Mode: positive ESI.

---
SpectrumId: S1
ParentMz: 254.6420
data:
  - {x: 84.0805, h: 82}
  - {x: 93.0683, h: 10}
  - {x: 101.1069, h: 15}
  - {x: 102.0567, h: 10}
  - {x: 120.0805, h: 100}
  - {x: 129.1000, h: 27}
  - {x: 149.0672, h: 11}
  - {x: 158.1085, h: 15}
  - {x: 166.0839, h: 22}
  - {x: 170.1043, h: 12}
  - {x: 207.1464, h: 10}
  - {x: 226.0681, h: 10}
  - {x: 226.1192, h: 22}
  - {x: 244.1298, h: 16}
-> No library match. No formula scored well. Retention time: 1.9 min.

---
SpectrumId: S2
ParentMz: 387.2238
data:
  - {x: 127.0880, h: 9}
  - {x: 136.0748, h: 11, assignment: "C8H10NO+"}
  - {x: 137.0680, h: 6}
  - {x: 140.0102, h: 7}
  - {x: 149.0994, h: 8}
  - {x: 159.0782, h: 8}
  - {x: 169.1282, h: 8}
  - {x: 229.1530, h: 100, assignment: "C11H21N2O3+ (loss of C6H10N2O3)"}
  - {x: 230.1535, h: 21}
  - {x: 231.1647, h: 7}
  - {x: 251.1494, h: 6}
  - {x: 256.1299, h: 10}
  - {x: 286.1833, h: 20}
  - {x: 387.2199, h: 19, assignment: "C17H31N4O6+ precursor"}
-> Ion C17H31N4O6+, likely [M+H]+ of C17H30N4O6; structure open. Likely class: Polypeptides. A better scan would help confirm this. Retention time: 1.9 min.

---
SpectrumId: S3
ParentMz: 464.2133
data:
  - {x: 86.0584, h: 76}
  - {x: 110.0717, h: 27, assignment: "C5H8N3+"}
  - {x: 120.0807, h: 74, assignment: "C8H10N+"}
  - {x: 143.0800, h: 18, assignment: "C6H11N2O2+"}
  - {x: 145.0556, h: 15}
  - {x: 171.0753, h: 26, assignment: "C7H11N2O3+"}
  - {x: 177.1019, h: 56, assignment: "C10H13N2O+"}
  - {x: 187.1093, h: 14, assignment: "C11H13N3+•"}
  - {x: 189.0893, h: 13, assignment: "C12H13O2+"}
  - {x: 205.0962, h: 15, assignment: "C11H13N2O2+"}
  - {x: 229.1211, h: 14, assignment: "C15H17O2+"}
  - {x: 260.1233, h: 100, assignment: "C10H18N3O5+"}
  - {x: 309.1173, h: 15, assignment: "C13H17N4O5+ (loss of C8H13NO2)"}
  - {x: 336.1556, h: 61}
-> Ion formula probably C21H30N5O7+. Retention time: 2.0 min.

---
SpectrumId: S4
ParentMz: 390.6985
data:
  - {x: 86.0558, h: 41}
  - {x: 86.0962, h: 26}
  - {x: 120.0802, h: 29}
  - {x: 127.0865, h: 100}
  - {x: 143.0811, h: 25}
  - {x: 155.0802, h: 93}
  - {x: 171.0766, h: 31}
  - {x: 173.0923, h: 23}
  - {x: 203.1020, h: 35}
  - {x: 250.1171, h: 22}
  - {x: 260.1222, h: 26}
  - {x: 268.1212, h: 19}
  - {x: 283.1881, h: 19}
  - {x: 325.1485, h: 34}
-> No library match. No formula scored well. By mass alone: 120.0802 C8H10N+, 86.0962 C5H12N+. Retention time: 2.0 min.

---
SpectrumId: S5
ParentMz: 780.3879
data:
  - {x: 127.0860, h: 18, assignment: "C6H11N2O+"}
  - {x: 155.0803, h: 8, assignment: "C7H11N2O2+"}
  - {x: 169.1350, h: 6}
  - {x: 171.0785, h: 14}
  - {x: 181.1319, h: 6, assignment: "C10H17N2O+"}
  - {x: 268.1256, h: 7}
  - {x: 269.1323, h: 5}
  - {x: 297.1502, h: 5, assignment: "C8H21N6O6+"}
  - {x: 325.1651, h: 7}
  - {x: 339.1991, h: 6}
  - {x: 422.1880, h: 6}
  - {x: 531.1862, h: 6, assignment: "C27H31O11+"}
  - {x: 578.2897, h: 7}
  - {x: 780.3865, h: 100, assignment: "C34H54N9O12+ precursor"}
-> Ion C34H54N9O12+, likely [M+H]+ of C34H53N9O12; structure open. A better scan would help confirm this. Retention time: 2.0 min.

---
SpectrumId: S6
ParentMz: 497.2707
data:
  - {x: 127.0410, h: 7}
  - {x: 127.0828, h: 19}
  - {x: 133.0596, h: 6, assignment: "C4H9N2O3+"}
  - {x: 136.0762, h: 9, assignment: "C8H10NO+"}
  - {x: 155.0797, h: 34}
  - {x: 213.0876, h: 8}
  - {x: 230.0762, h: 7, assignment: "C8H12N3O5+"}
  - {x: 230.1135, h: 100, assignment: "C9H16N3O4+"}
  - {x: 231.1179, h: 10}
  - {x: 240.1412, h: 5}
  - {x: 240.1708, h: 9, assignment: "C12H22N3O2+"}
  - {x: 331.1604, h: 9, assignment: "C13H23N4O6+ (loss of C9H14N2O)"}
  - {x: 469.9864, h: 6}
  - {x: 497.2729, h: 19, assignment: "C22H37N6O7+ precursor"}
-> Tentatively CCC(C)C(NC(=O)C1CCCN1C(=O)CN)C(=O)N1CCCC1C(=O)NC(CC(N)=O)C(=O)O or a related isomer (C22H36N6O7, [M+H]+). Likely class: Polypeptides. Retention time: 2.0 min.
Possible structures for C22H36N6O7 [M+H]+ (probability): CCC(C)C(NC(=O)C1CCCN1C(=O)CN)C(=O)N1CCCC1C(=O)NC(CC(N)=O)C(=O)O, p=0.30; CC(C)CC(NC(=O)C1CCCN1C(=O)CN)C(=O)N1CCCC1C(=O)NC(CC(N)=O)C(=O)O (in silico), p=0.10; something else, p=0.60

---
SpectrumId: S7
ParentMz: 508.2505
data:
  - {x: 86.0952, h: 3, assignment: "C5H12N+"}
  - {x: 93.0446, h: 1, assignment: "C5H5N2+"}
  - {x: 110.0704, h: 26, assignment: "C5H8N3+"}
  - {x: 111.0735, h: 1}
  - {x: 209.1009, h: 2}
  - {x: 227.1138, h: 20, assignment: "C9H15N4O3+"}
  - {x: 228.1134, h: 1}
  - {x: 391.2083, h: 11, assignment: "C18H27N6O4+ (loss of C4H7NO3)"}
  - {x: 392.2114, h: 2}
  - {x: 419.2036, h: 12, assignment: "C19H27N6O5+ (loss of C3H7NO2)"}
  - {x: 420.2052, h: 2}
  - {x: 437.2093, h: 2, assignment: "C19H29N6O6+ (loss of C3H5NO)"}
  - {x: 490.2353, h: 3, assignment: "C22H32N7O6+ (loss of H2O)"}
  - {x: 508.2502, h: 100, assignment: "C22H34N7O7+ precursor"}
-> Ion C22H34N7O7+, likely [M+H]+ of C22H33N7O7; structure open. Likely class: Polypeptides. Retention time: 2.0 min.
Possible structures for C22H33N7O7 [M+H]+ (probability): CC(C)CC(NC(=O)CNC(=O)C1CCC(=O)N1)C(=O)NC(Cc1cnc[nH]1)C(=O)NC(C)C(=O)O (in silico), p=0.12; CCC(C)C(NC(=O)CNC(=O)C1CCC(=O)N1)C(=O)NC(Cc1cnc[nH]1)C(=O)NC(C)C(=O)O (in silico), p=0.07; something else, p=0.81

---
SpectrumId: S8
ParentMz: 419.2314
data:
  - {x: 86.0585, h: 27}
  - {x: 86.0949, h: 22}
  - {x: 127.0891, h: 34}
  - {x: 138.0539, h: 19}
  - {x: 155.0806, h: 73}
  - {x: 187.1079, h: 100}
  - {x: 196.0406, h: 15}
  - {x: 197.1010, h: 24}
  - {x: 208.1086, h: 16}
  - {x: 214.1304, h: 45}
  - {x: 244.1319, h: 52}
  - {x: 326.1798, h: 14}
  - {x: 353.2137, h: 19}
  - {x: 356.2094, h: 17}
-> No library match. No formula scored well. By mass alone: 86.0949 C5H12N+, 86.0585 C4H8NO+. Retention time: 2.1 min.

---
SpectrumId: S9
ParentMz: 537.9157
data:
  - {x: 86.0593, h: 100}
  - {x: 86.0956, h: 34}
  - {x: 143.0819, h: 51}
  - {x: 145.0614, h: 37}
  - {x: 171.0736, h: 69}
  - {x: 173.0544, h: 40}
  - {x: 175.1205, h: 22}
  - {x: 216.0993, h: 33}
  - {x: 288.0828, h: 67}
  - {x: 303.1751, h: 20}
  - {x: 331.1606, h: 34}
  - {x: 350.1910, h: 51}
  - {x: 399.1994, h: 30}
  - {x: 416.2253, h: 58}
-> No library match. No formula scored well. By mass alone: 173.0544 C6H9N2O4+, 86.0956 C5H12N+, 86.0593 C4H8NO+. Retention time: 2.1 min.

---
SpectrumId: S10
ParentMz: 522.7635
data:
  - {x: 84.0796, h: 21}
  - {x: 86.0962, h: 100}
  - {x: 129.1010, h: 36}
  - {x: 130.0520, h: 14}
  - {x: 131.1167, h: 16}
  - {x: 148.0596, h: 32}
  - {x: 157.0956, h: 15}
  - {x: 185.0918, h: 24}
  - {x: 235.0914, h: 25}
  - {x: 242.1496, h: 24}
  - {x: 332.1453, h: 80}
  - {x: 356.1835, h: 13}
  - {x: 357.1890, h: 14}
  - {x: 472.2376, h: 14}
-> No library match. No formula scored well. By mass alone: 86.0962 C5H12N+, 84.0796 C5H10N+. Retention time: 2.1 min.

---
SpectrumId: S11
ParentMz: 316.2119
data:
  - {x: 86.0900, h: 11}
  - {x: 102.0543, h: 8, assignment: "C4H8NO2+"}
  - {x: 102.0904, h: 100, assignment: "C5H12NO+"}
  - {x: 123.1156, h: 18, assignment: "C9H15+ (loss of C7H15NO5)"}
  - {x: 128.1052, h: 7}
  - {x: 132.1017, h: 8, assignment: "C6H14NO2+ (loss of C10H16O3)"}
  - {x: 137.0338, h: 5}
  - {x: 148.0623, h: 20}
  - {x: 173.1303, h: 10}
  - {x: 189.0889, h: 6}
  - {x: 201.1209, h: 7}
  - {x: 225.1358, h: 7}
  - {x: 249.0943, h: 6}
  - {x: 316.2127, h: 74, assignment: "C16H30NO5+ precursor"}
-> Ion C16H30NO5+, likely [M+H]+ of C16H29NO5; structure open. A better scan would help confirm this. Retention time: 2.1 min.
Possible structures for C16H29NO5 [M+H]+ (probability): COC(=O)CCC(=O)OCCN1C(C)(C)CC(O)CC1(C)C, p=0.09; CC1(C)CC(OC(=O)CCCC(=O)O)CC(C)(C)N1CCO (in silico), p=0.03; something else, p=0.88

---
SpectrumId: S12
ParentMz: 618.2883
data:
  - {x: 120.0781, h: 16}
  - {x: 127.0857, h: 69, assignment: "C6H11N2O+"}
  - {x: 130.0431, h: 12}
  - {x: 143.0822, h: 14}
  - {x: 147.0771, h: 10, assignment: "C5H11N2O3+"}
  - {x: 155.0827, h: 44}
  - {x: 157.0966, h: 9, assignment: "C7H13N2O2+"}
  - {x: 171.0771, h: 29, assignment: "C7H11N2O3+"}
  - {x: 197.1287, h: 9, assignment: "C10H17N2O2+"}
  - {x: 294.1459, h: 16}
  - {x: 444.2102, h: 12}
  - {x: 464.2217, h: 26, assignment: "C20H30N7O6+ (loss of C8H10O3)"}
  - {x: 472.2216, h: 22}
  - {x: 618.2901, h: 100, assignment: "C28H40N7O9+ precursor"}
-> Ion C28H40N7O9+, likely [M+H]+ of C28H39N7O9; structure open. Likely class: Polypeptides. A better scan would help confirm this. Retention time: 2.1 min.
Possible structures for C28H39N7O9 [M+H]+ (probability): NCC(=O)N1CCCC1C(=O)N1CC(O)CC1C(=O)NCC(=O)NC(Cc1ccccc1)C(=O)NC(CCC(N)=O)C(=O)O (in silico), p=0.14; something else, p=0.86

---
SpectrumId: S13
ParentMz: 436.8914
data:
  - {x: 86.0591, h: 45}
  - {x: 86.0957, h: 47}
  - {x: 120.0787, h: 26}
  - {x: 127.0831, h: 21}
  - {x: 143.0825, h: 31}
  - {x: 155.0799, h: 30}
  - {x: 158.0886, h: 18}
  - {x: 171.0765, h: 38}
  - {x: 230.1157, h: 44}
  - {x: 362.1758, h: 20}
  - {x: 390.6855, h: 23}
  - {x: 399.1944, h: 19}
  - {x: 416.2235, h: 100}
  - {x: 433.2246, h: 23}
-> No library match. No formula scored well. By mass alone: 86.0957 C5H12N+, 86.0591 C4H8NO+. Retention time: 2.1 min.

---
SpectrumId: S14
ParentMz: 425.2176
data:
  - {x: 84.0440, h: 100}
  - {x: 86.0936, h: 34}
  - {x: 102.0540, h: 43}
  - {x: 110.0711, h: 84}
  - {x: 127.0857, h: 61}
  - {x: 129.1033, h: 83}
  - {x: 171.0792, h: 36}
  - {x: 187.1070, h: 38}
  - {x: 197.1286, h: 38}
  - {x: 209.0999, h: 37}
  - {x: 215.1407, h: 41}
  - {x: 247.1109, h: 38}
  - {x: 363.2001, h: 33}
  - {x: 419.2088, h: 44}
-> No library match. No formula scored well. By mass alone: 102.0540 C4H8NO2+, 84.0440 C4H6NO+. Retention time: 2.1 min.

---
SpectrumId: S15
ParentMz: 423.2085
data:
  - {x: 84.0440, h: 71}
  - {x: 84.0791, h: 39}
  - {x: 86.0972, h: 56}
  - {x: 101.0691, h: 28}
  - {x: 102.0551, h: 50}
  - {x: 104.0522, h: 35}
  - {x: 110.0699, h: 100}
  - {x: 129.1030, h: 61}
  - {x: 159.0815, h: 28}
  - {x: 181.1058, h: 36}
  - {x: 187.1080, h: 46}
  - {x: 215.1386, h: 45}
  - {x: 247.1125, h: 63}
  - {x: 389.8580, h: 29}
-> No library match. No formula scored well. By mass alone: 129.1030 C6H13N2O+, 102.0551 C4H8NO2+, 86.0972 C5H12N+, 84.0440 C4H6NO+. Retention time: 2.1 min.

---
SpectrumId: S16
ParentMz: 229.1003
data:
  - {x: 125.0699, h: 21, assignment: "C6H9N2O+ (loss of C4H8OS)"}
  - {x: 153.1024, h: 10, assignment: "C8H13N2O+ (loss of C2H4OS)"}
  - {x: 181.0966, h: 100, assignment: "C9H13N2O2+ (loss of CH4S)"}
  - {x: 182.0999, h: 11}
  - {x: 229.1008, h: 8, assignment: "C10H17N2O2S+ precursor"}
-> Tentatively cyclo(methionylpropyl), CSCCC1NC(=O)C2CCCN2C1=O or a related isomer (C10H16N2O2S, [M+H]+). Retention time: 2.1 min.
Possible structures for C10H16N2O2S [M+H]+ (probability): cyclo(methionylpropyl), CSCCC1NC(=O)C2CCCN2C1=O, p=0.58; something else, p=0.42

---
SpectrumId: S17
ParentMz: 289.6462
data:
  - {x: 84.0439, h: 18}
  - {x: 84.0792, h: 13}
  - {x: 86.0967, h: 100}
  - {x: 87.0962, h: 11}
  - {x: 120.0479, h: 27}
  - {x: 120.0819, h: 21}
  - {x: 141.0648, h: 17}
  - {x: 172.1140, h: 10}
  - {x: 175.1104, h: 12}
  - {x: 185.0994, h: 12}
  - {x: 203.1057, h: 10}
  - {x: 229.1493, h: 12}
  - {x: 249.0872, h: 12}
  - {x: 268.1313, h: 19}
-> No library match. No formula scored well. By mass alone: 86.0967 C5H12N+, 84.0439 C4H6NO+. Retention time: 2.1 min.

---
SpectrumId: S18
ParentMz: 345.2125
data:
  - {x: 84.0417, h: 23}
  - {x: 86.0964, h: 100, assignment: "C5H12N+"}
  - {x: 102.0539, h: 15, assignment: "C4H8NO2+"}
  - {x: 129.1017, h: 54, assignment: "C6H13N2O+"}
  - {x: 141.1027, h: 32, assignment: "C7H13N2O+"}
  - {x: 148.0572, h: 19}
  - {x: 186.1296, h: 45}
  - {x: 214.1200, h: 58}
  - {x: 215.1166, h: 22, assignment: "C13H15N2O+ (loss of C2H14N2O4)"}
  - {x: 221.1454, h: 19}
  - {x: 231.1730, h: 52, assignment: "C14H21N3+•"}
  - {x: 244.1583, h: 19}
  - {x: 270.1837, h: 16}
  - {x: 343.1978, h: 32}
-> Ion C15H29N4O5+, likely [M+H]+ of C15H28N4O5; structure open. A better scan would help confirm this. Retention time: 2.1 min.

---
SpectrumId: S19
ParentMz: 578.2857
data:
  - {x: 120.0468, h: 73, assignment: "C4H10NOS+"}
  - {x: 148.0421, h: 34, assignment: "C5H10NO2S+"}
  - {x: 185.0913, h: 26, assignment: "C8H13N2O3+"}
  - {x: 217.1214, h: 21, assignment: "C14H17O2+"}
  - {x: 229.1553, h: 100, assignment: "C11H21N2O3+"}
  - {x: 266.1252, h: 23}
  - {x: 314.1701, h: 62, assignment: "C14H24N3O5+"}
  - {x: 332.1287, h: 34}
  - {x: 350.1387, h: 66, assignment: "C13H24N3O6S+"}
  - {x: 376.1904, h: 71}
  - {x: 428.2122, h: 32}
  - {x: 575.2845, h: 32}
  - {x: 576.2963, h: 27}
  - {x: 578.2836, h: 37, assignment: "C24H44N5O9S+ precursor"}
-> Ion C24H44N5O9S+, likely [M+H]+ of C24H43N5O9S; structure open. Retention time: 2.2 min.
Possible structures for C24H43N5O9S [M+H]+ (probability): CC(C)CC(NC(=O)C1CCCN1C(=O)C(CCS(C)=O)NC(=O)C(NC(=O)C(N)C(C)O)C(C)O)C(=O)O (in silico), p=0.07; CCC(C)C(NC(=O)C1CCCN1C(=O)C(CCS(C)=O)NC(=O)C(NC(=O)C(N)C(C)O)C(C)O)C(=O)O (in silico), p=0.03; something else, p=0.90

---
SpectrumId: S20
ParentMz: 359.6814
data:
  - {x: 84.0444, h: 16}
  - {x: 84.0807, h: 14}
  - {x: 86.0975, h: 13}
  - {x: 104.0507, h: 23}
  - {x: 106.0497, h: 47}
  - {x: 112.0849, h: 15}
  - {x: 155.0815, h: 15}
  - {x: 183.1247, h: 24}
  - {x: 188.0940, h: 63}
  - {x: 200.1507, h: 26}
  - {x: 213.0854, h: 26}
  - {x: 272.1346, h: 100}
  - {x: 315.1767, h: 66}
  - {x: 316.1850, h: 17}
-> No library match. No formula scored well. By mass alone: 106.0497 C3H8NO3+, 84.0807 C5H10N+, 84.0444 C4H6NO+. Retention time: 2.2 min.

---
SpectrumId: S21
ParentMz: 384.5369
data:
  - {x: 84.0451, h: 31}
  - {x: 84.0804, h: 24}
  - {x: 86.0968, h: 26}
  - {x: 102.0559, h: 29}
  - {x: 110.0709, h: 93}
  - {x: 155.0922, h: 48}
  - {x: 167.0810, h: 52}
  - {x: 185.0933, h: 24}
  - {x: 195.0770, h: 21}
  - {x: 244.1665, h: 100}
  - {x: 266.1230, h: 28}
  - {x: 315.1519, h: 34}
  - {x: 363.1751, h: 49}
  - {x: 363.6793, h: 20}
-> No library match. No formula scored well. By mass alone: 86.0968 C5H12N+, 84.0804 C5H10N+, 84.0451 C4H6NO+. Retention time: 2.2 min.

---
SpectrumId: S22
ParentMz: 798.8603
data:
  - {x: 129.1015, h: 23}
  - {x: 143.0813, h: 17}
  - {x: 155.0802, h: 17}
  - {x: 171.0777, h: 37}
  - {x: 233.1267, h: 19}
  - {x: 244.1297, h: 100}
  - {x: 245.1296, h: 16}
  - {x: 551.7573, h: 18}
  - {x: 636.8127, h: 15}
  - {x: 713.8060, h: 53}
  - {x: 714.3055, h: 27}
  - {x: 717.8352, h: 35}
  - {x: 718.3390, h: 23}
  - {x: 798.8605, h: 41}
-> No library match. No formula scored well. Retention time: 2.2 min.

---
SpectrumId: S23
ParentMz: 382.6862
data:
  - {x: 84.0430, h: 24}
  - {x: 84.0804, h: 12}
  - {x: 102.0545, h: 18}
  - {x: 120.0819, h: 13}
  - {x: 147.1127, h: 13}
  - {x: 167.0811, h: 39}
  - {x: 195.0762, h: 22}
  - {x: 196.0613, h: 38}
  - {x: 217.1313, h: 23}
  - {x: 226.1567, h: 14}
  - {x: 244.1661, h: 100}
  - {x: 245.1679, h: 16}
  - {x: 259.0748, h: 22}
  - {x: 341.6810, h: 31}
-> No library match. No formula scored well. By mass alone: 102.0545 C4H8NO2+, 84.0804 C5H10N+. Retention time: 2.2 min.

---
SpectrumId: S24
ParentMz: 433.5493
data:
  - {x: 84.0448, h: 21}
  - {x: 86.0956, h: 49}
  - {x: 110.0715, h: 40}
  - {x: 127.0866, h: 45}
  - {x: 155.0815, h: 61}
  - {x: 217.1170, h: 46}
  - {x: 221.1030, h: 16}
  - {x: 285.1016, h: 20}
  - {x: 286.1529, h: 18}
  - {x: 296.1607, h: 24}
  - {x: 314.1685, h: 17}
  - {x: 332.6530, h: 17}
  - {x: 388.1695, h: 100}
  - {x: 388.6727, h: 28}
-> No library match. No formula scored well. By mass alone: 86.0956 C5H12N+, 84.0448 C4H6NO+. Retention time: 2.2 min.

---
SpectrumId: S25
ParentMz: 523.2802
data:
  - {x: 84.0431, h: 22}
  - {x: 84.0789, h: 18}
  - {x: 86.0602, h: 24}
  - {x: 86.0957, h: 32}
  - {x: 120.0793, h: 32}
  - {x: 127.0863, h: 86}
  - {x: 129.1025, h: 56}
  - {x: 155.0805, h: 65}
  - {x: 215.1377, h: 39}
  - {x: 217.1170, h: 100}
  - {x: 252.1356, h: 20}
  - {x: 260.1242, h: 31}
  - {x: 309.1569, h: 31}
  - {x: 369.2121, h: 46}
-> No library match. Ranked ion formulas (unconfirmed): C30H39N2O6+ 0.11. By mass alone: 129.1025 C6H13N2O+, 86.0957 C5H12N+, 86.0602 C4H8NO+. Retention time: 2.2 min.

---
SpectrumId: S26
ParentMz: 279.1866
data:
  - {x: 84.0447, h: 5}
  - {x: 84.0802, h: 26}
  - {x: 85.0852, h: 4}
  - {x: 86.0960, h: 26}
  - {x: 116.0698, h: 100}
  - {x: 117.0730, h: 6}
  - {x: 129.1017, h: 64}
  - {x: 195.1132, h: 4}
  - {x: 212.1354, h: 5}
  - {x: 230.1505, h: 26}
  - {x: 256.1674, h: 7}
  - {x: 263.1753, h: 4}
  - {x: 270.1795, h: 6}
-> Ion formula probably C19H23N2+. A better scan would help confirm this. Much of the strong signal is not assigned to this ion. Retention time: 2.2 min.

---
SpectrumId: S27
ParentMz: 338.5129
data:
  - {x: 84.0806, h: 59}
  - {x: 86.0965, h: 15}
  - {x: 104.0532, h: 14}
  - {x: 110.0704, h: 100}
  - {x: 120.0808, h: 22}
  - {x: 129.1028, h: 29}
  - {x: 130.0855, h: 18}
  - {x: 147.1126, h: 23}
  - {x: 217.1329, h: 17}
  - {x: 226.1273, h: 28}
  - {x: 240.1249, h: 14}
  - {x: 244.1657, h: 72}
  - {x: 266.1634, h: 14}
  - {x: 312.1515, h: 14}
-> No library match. No formula scored well. By mass alone: 129.1028 C6H13N2O+, 120.0808 C8H10N+, 86.0965 C5H12N+, 84.0806 C5H10N+. Retention time: 2.2 min.

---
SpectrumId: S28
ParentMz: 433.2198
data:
  - {x: 84.0435, h: 13, assignment: "C4H6NO+"}
  - {x: 84.0804, h: 12, assignment: "C5H10N+"}
  - {x: 86.0582, h: 10}
  - {x: 86.0955, h: 39, assignment: "C5H12N+"}
  - {x: 110.0699, h: 11, assignment: "C5H8N3+"}
  - {x: 120.0802, h: 21, assignment: "C8H10N+"}
  - {x: 129.1015, h: 30, assignment: "C6H13N2O+"}
  - {x: 157.1328, h: 19, assignment: "C8H17N2O+"}
  - {x: 217.1200, h: 22}
  - {x: 268.1414, h: 9}
  - {x: 286.1523, h: 20}
  - {x: 388.1692, h: 17}
  - {x: 388.6699, h: 12}
  - {x: 433.2182, h: 100, assignment: "C20H29N6O5+ precursor"}
-> Ion formula probably C20H29N6O5+. Retention time: 2.2 min.

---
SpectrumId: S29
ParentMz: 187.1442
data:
  - {x: 84.0801, h: 100, assignment: "C5H10N+ (loss of C4H9NO2)"}
  - {x: 86.0958, h: 87, assignment: "C5H12N+ (loss of C4H7NO2)"}
  - {x: 129.1067, h: 13}
  - {x: 147.1147, h: 7}
-> Ion C9H19N2O2+, likely [M+H]+ of C9H18N2O2; structure open. Retention time: 2.2 min.

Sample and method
Organism listed for the study: Homo sapiens
Mass spectrometer: maXis
Study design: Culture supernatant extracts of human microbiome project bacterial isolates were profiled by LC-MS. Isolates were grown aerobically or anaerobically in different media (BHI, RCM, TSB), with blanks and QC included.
Extract: SPE, 100% methanol elution
Setting: aerobic
Material: culture supernatant
Method: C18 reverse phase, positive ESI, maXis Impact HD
Strain: Citrobacter freundii 4 7 47CFAA
Medium: brain heart infusion broth
Dataset: HMP cultures full set
Keywords: bacteria, cultures, gut
Accession: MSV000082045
